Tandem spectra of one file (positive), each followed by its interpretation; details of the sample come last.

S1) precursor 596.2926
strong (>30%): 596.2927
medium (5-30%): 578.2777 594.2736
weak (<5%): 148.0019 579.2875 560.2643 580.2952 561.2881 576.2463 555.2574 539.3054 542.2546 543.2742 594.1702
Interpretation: Precursor loses H2O to 578.2777. No formula scored well. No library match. tR 4.9 min.

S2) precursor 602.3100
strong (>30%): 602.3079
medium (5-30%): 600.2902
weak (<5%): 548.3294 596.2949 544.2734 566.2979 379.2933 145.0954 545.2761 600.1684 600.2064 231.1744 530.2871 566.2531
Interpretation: By mass alone: 145.0954 C6H13N2O2+. No formula scored well. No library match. tR 5.0 min.

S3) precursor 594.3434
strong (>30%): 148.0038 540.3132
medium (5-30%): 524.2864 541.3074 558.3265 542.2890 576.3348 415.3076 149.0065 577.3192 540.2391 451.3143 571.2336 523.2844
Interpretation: Ion C30H53NNaO7S+, likely [M+Na]+ of C30H53NO7S; structure open. Likely class: Steroids and steroid derivatives. tR 5.2 min.
Assigned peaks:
- 148.0038 C2H7NNaO3S+
- 576.3348 C30H51NNaO6S+
Candidates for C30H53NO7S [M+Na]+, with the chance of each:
- CC(CCC(C)C1CCC2C3C(O)CC4CC(O)CCC4(C)C3CC(O)C12C)C(C)C(=O)NCCS(=O)(=O)O (in silico), p=0.07
- CC(C)C(CCC(C)C1CCC2C3C(O)CC4CC(O)CCC4(C)C3CC(O)C12C)C(=O)NCCS(=O)(=O)O (in silico), p=0.04
- CC(CCC(C)C1CCC2C3CC(O)C4(O)CC(O)CCC4(C)C3CCC12C)C(C)C(=O)NCCS(=O)(=O)O (in silico), p=0.03
- something else, p=0.86

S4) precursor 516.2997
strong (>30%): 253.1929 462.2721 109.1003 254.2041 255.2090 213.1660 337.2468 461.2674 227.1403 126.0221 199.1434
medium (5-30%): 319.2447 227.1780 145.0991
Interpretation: Ion C26H46NO7S+, likely [M+H]+ of C26H45NO7S; structure open. Likely class: Steroids and steroid derivatives. tR 5.3 min.
Assigned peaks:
- 109.1003 C8H13+
- 126.0221 C2H8NO3S+
- 213.1660 C13H25S+
- 227.1403 C16H19O+
- 227.1780 C17H23+
- 253.1929 C19H25+
- 255.2090 C19H27+
Candidates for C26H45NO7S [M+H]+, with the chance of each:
- CC(CCC(=O)NCCS(=O)(=O)O)C1C(O)CC2C3C(O)CC4CC(O)CCC4(C)C3CCC21C, p=0.06
- CC(CCC(=O)NCCS(=O)(=O)O)C1CCC2C3(O)CCC4CC(O)CCC4(C)C3CC(O)C12C, p=0.06
- something else, p=0.88

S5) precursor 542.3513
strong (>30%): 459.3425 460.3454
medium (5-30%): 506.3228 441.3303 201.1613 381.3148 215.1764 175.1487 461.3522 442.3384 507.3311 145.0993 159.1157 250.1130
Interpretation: Tentatively 3alpha,7alpha-dihydroxy-5beta-cholestan-26-oyl taurine, CC(CCCC(C)C1CCC2C3C(O)CC4CC(O)CCC4(C)C3CCC12C)C(=O)NCCS(=O)(=O)O (C29H51NO6S, [M+H]+). Likely class: Steroids and steroid derivatives. tR 5.4 min.
Assigned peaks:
- 159.1157 C12H15+
- 175.1487 C13H19+
- 201.1613 C15H21+
- 459.3425 C29H47O4+
Candidates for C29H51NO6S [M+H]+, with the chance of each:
- 3alpha,7alpha-dihydroxy-5beta-cholestan-26-oyl taurine, CC(CCCC(C)C1CCC2C3C(O)CC4CC(O)CCC4(C)C3CCC12C)C(=O)NCCS(=O)(=O)O, p=0.55
- something else, p=0.45

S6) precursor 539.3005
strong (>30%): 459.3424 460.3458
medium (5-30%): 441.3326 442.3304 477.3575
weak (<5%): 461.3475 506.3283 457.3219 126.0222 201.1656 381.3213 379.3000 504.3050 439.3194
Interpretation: Ion C27H48NaO7S+, likely [M+Na]+ of C27H48O7S; structure open. Likely class: Steroids and steroid derivatives. tR 5.4 min.
Assigned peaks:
- 441.3326 C27H46NaO3+
- 459.3424 C27H48NaO4+

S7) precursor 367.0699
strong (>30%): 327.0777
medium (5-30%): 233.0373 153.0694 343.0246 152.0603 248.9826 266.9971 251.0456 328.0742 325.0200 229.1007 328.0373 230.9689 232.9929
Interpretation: Reads as metal adduct ion. tR 6.0 min.

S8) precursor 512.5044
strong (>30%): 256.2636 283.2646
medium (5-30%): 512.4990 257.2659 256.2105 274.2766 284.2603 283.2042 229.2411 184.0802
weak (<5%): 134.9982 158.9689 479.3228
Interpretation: Composition C32H66NO3+; not identified further. This scan alone may not settle the call. tR 7.5 min.

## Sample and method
Source given for the study: animalia
Acquired on: maXis
Preparation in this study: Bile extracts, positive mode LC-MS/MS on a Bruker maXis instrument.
Method: positive mode LC-MS/MS, maXis
Material: bile
Title: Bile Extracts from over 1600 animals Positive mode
Keywords: Bile Acids, Animals, Bile Salts
Repository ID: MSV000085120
